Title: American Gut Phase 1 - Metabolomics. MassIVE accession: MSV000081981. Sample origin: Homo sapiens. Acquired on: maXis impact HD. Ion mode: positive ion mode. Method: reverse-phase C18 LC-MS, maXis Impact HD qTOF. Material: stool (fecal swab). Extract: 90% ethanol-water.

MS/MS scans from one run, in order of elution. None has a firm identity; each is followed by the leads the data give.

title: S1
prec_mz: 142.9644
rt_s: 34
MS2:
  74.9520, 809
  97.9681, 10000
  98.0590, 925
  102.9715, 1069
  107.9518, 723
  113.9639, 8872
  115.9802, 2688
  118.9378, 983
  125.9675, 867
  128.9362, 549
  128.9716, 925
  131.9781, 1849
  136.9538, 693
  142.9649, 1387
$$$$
Likely inorganic or metal-containing ion. Estimated probability 0.80.

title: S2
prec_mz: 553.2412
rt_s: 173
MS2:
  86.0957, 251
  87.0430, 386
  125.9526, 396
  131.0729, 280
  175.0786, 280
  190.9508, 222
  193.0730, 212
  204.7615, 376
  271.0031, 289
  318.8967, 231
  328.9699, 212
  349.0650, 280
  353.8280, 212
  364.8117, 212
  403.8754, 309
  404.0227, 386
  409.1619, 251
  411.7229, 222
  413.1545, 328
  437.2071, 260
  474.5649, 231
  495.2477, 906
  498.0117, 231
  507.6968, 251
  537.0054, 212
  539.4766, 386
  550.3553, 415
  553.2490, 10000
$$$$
Fragments with one fitting formula: 87.0430 C4H7O2+, 86.0957 C5H12N+. No formula scored well. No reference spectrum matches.

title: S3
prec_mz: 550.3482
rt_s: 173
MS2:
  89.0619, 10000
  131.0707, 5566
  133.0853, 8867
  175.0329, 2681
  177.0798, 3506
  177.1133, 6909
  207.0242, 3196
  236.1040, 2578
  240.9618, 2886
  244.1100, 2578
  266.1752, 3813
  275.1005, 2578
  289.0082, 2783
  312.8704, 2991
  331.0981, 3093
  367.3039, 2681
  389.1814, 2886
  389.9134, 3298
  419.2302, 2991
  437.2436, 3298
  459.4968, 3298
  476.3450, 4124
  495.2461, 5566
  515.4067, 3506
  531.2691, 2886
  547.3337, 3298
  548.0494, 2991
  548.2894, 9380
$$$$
Losses from the precursor: C2H2O3 to 476.3450. Fragments with one fitting formula: 131.0707 C6H11O3+. No formula scored well. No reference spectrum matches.
